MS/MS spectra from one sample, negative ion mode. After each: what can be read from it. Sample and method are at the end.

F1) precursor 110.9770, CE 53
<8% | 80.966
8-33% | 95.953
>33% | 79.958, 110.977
Likely inorganic or metal-containing ion. (p = 0.80). It comes off at 172 s.

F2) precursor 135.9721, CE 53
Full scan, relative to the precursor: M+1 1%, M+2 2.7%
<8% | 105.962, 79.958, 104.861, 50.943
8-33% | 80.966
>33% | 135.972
Likely inorganic or metal-containing ion. (p = 0.65). It comes off at 176 s.

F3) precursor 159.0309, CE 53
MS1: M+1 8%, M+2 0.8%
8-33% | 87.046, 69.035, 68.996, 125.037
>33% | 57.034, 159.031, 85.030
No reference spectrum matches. Formula: undetermined. Precursor loses C2H2O3 to 85.030. By mass alone: 69.035 C4H5O-, 57.034 C3H5O-. It comes off at 179 s.

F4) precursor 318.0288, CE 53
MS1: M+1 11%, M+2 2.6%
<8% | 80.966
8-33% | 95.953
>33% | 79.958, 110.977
Likely inorganic or metal-containing ion. (p = 0.80). It comes off at 179 s.

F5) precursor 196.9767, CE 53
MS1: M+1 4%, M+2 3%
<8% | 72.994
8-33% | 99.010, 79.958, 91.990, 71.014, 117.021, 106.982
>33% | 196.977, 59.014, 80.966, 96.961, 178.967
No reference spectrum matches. Formula: undetermined. Precursor loses H2O to 178.967, SO3 to 117.021. By mass alone: 72.994 C2HO3-, 71.014 C3H3O2-, 59.014 C2H3O2-. It comes off at 186 s.

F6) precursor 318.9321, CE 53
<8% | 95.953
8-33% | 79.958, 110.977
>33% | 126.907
Likely inorganic or metal-containing ion. (p = 0.80) The spectrum may be mixed. It comes off at 186 s.

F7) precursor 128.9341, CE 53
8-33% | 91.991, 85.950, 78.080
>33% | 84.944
Likely inorganic or metal-containing ion. (p = 0.80) The spectrum may be mixed. It comes off at 186 s.

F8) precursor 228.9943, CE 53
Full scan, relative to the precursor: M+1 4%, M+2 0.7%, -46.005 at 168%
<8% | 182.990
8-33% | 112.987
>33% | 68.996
Tentative composition C4H3F6O4-. (p = 0.84). It comes off at 189 s.
Fragment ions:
68.996: CF3-
182.990: C3HF6O2- (CH2O2 lost)

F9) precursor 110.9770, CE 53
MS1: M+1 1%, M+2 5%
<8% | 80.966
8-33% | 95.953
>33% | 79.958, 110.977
Likely inorganic or metal-containing ion. (p = 0.80). It comes off at 195 s.

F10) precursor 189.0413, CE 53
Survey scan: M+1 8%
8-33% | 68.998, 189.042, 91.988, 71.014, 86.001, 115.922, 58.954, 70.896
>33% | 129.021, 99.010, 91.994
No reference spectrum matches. Formula: undetermined. Precursor loses C2H4O2 to 129.021. By mass alone: 71.014 C3H3O2-. It comes off at 196 s.

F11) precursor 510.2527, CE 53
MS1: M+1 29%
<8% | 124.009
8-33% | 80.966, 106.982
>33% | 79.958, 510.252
Tentative composition C26H40NO7S-. Class: Steroids and steroid derivatives. (p = 0.68). It comes off at 196 s.
Fragment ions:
80.966: HO3S-
510.252: precursor

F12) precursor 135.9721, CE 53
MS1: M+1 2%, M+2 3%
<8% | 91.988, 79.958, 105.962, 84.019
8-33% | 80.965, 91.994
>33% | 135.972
Likely inorganic or metal-containing ion. (p = 0.80). It comes off at 199 s.

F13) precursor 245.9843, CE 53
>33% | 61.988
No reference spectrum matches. Tentative formulas, best first: C4H9NO7PS- (61% of fragment height). It comes off at 202 s.

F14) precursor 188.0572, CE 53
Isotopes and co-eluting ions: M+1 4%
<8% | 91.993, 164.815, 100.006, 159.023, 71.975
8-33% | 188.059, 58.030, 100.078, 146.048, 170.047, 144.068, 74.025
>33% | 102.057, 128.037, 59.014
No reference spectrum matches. Formula: undetermined. Precursor loses C2H2O to 146.048, C2H4O2 to 128.037, C3H2O3 to 102.057, C5H7NO3 to 59.014. By mass alone: 146.048 C6H4N5-, 74.025 C2H4NO2-, 59.014 C2H3O2-, 58.030 C2H4NO-. It comes off at 202 s.

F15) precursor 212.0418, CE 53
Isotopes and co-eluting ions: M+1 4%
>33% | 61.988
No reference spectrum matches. Tentative formulas, best first: C6H14NO3S2- (55% of fragment height). It comes off at 208 s.

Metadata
Species: Mus musculus
Mass spectrometer: Thermo Q Exactive Orbitrap
Preparation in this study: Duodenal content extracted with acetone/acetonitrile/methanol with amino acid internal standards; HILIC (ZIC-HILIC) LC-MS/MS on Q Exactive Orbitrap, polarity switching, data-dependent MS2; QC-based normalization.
Time: 4 h after injection
Material: duodenum intestinal content
Treatment: vehicle (saline)
Sample metadata: sample source: Intestinal content; chromatography: HILIC; Merck SeQuant ZIC-HILIC (150 x 2.1 mm, 5 µm)
Project: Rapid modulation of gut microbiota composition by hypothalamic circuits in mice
